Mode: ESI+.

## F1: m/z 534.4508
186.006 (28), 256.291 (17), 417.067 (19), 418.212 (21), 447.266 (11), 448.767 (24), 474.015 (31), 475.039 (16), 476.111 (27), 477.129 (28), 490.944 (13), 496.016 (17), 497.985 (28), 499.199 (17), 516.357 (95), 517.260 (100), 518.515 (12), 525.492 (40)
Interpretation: Tentative composition C33H60NO4+. This scan alone may not settle the call. Much of the strong signal is not assigned to this ion. Observed at 15.5 min.

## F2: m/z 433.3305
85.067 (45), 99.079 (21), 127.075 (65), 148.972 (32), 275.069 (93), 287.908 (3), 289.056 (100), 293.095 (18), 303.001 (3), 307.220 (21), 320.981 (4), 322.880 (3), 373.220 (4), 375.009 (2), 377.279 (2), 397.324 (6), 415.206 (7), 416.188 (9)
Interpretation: Tentative composition C27H45O4+. This scan alone may not settle the call. Much of the strong signal is not assigned to this ion. Observed at 15.6 min.

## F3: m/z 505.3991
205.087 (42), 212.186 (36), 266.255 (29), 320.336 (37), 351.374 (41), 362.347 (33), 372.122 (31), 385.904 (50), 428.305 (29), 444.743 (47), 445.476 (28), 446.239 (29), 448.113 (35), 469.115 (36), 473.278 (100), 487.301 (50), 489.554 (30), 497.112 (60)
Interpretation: Tentative composition C30H53N2O4+. This scan alone may not settle the call. Much of the strong signal is not assigned to this ion. Observed at 15.6 min.

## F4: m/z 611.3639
443.178 (17, C28H28O3P+), 444.181 (3), 499.240 (100, C32H36O3P+), 500.243 (25), 555.303 (22, C36H44O3P+), 556.306 (7)
Interpretation: Tentative composition C40H52O3P+. Class: Benzene and substituted derivatives. Confidence 0.66. Observed at 15.7 min.
Chance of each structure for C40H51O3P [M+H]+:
  CC(C)(C)c1ccc(OP(Oc2ccc(-c3ccccc3)cc2)Oc2ccc(C(C)(C)C)cc2C(C)(C)C)c(C(C)(C)C)c1 (in silico) 0.10
  other 0.90

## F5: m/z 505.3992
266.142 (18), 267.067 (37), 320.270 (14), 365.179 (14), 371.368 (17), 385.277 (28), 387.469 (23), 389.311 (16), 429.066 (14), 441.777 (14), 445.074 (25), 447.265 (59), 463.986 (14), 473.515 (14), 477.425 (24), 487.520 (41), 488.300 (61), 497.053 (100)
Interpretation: Tentative composition C30H53N2O4+. This scan alone may not settle the call. Much of the strong signal is not assigned to this ion. Observed at 15.8 min.

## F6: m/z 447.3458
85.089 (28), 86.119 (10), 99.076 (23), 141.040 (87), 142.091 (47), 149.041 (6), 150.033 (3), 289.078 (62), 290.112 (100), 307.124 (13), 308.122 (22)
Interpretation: Tentative composition C28H47O4+. This scan alone may not settle the call. Much of the strong signal is not assigned to this ion. Observed at 15.8 min.

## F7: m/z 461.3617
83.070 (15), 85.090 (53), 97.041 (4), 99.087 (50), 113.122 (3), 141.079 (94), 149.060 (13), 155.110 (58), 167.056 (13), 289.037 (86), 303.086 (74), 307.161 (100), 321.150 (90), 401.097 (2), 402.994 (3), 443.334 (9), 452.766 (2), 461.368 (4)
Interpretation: Tentative composition C29H49O4+. This scan alone may not settle the call. Much of the strong signal is not assigned to this ion. Observed at 15.8 min.

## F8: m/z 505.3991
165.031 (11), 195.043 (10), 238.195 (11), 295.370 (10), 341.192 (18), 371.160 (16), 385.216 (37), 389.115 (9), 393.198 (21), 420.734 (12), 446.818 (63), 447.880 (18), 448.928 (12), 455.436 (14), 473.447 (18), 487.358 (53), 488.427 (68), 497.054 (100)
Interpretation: Tentative composition C30H53N2O4+. This scan alone may not settle the call. Much of the strong signal is not assigned to this ion. Observed at 15.9 min.

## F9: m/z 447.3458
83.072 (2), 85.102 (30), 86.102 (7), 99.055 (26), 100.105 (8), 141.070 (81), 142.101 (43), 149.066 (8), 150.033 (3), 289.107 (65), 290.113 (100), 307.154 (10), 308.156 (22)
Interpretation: Tentative composition C28H47O4+. This scan alone may not settle the call. Much of the strong signal is not assigned to this ion. Observed at 16.0 min.

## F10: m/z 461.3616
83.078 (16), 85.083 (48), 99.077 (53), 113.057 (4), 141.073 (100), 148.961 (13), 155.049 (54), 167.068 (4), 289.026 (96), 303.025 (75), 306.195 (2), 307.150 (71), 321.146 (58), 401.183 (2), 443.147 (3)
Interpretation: Composition C29H49O4+; not identified further. This scan alone may not settle the call. Much of the strong signal is not assigned to this ion. Observed at 16.0 min.

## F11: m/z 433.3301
98.984 (26), 144.160 (2), 149.023 (100, C8H5O3+), 194.027 (2), 208.951 (4), 210.949 (6), 265.989 (4), 323.226 (11), 373.125 (4), 433.329 (6, C27H45O4+ (precursor))
Interpretation: Tentative composition C27H45O4+. Confidence 0.58. Observed at 16.1 min.
Chance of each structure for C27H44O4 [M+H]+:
  2-O-decyl 1-O-nonyl benzene-1,2-dicarboxylate, CCCCCCCCCCOC(=O)c1ccccc1C(=O)OCCCCCCCCC 0.16
  other 0.84

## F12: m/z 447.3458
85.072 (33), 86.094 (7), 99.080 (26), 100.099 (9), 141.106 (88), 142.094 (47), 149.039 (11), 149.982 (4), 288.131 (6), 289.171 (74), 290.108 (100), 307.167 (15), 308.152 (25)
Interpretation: Tentative composition C28H47O4+. Much of the strong signal is not assigned to this ion. Observed at 16.2 min.

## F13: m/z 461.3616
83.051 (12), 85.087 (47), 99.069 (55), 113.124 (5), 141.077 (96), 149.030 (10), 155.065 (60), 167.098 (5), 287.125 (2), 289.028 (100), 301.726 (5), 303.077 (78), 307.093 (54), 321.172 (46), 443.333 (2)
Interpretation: Composition C29H49O4+; not identified further. This scan alone may not settle the call. Much of the strong signal is not assigned to this ion. Observed at 16.2 min.

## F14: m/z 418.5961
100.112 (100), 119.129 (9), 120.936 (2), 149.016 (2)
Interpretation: Low-mass fragments fit 119.129 C4H15N4+, 100.112 C6H14N+. Observed at 16.2 min.

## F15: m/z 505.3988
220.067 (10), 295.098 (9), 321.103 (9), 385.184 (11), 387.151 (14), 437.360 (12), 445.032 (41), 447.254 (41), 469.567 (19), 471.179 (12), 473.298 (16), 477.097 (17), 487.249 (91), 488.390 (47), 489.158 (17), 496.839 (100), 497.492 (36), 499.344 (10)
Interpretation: Tentative composition C30H53N2O4+. This scan alone may not settle the call. Much of the strong signal is not assigned to this ion. Observed at 16.3 min.

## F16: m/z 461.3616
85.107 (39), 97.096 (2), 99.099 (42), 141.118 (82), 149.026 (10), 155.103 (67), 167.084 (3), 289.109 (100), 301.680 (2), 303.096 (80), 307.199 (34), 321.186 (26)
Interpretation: Tentative composition C29H49O4+. This scan alone may not settle the call. Much of the strong signal is not assigned to this ion. Observed at 16.5 min.

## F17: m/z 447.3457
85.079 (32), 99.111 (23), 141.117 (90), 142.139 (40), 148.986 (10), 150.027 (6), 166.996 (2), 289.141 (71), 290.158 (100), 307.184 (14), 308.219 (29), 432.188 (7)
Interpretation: Tentative composition C28H47O4+. Much of the strong signal is not assigned to this ion. Observed at 16.5 min.

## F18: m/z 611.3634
443.177 (12, C28H28O3P+), 499.239 (100, C32H36O3P+), 555.302 (22, C36H44O3P+)
Interpretation: Tentative composition C40H52O3P+. Confidence 0.66. Observed at 16.5 min.
Chance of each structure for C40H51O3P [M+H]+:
  CC(C)(C)c1ccc(OP(Oc2ccc(-c3ccccc3)cc2)Oc2ccc(C(C)(C)C)cc2C(C)(C)C)c(C(C)(C)C)c1 (in silico) 0.10
  other 0.90

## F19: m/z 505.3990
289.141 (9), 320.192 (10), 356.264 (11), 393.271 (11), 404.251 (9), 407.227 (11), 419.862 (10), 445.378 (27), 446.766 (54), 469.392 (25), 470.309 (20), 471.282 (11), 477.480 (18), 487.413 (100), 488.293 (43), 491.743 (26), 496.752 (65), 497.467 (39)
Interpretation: Tentative composition C30H53N2O4+. This scan alone may not settle the call. Much of the strong signal is not assigned to this ion. Observed at 16.6 min.

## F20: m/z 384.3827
100.112 (17, C6H14N+), 118.123 (3, C6H16NO+), 311.294 (29, C20H39O2+), 384.383 (100, C24H50NO2+ (precursor))
Interpretation: Tentatively Diethylaminoethyl stearate, CCCCCCCCCCCCCCCCCC(=O)OCCN(CC)CC or a related isomer (C24H49NO2, [M+H]+). Class: Fatty Acyls. Confidence 0.53. Observed at 16.7 min.
Chance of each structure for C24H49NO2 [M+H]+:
  Diethylaminoethyl stearate, CCCCCCCCCCCCCCCCCC(=O)OCCN(CC)CC 0.53
  other 0.47

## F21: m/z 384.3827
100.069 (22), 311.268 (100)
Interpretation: Composition C24H50NO2+; not identified further. Observed at 16.7 min.

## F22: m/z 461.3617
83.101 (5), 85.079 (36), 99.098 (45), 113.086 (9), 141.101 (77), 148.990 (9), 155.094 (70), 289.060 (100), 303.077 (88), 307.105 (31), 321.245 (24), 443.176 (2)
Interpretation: Tentative composition C29H49O4+. This scan alone may not settle the call. Much of the strong signal is not assigned to this ion. Observed at 16.7 min.

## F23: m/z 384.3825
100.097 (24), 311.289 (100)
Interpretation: Tentative composition C24H50NO2+. Observed at 16.8 min.

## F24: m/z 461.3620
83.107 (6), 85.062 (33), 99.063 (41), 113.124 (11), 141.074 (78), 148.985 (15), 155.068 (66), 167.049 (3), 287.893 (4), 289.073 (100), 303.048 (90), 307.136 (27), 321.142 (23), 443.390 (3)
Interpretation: Composition C29H49O4+; not identified further. This scan alone may not settle the call. Much of the strong signal is not assigned to this ion. Observed at 17.0 min.

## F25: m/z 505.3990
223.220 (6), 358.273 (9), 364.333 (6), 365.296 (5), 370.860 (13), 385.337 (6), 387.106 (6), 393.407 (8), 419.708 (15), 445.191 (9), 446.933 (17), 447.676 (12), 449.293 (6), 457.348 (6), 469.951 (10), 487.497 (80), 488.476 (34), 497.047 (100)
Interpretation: Tentative composition C30H53N2O4+. This scan alone may not settle the call. Much of the strong signal is not assigned to this ion. Observed at 17.1 min.

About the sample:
Acquired on: LTQ Velos ETD
Method: lipidomics LC-MS/MS positive mode
Run type: pooled QC
Dataset: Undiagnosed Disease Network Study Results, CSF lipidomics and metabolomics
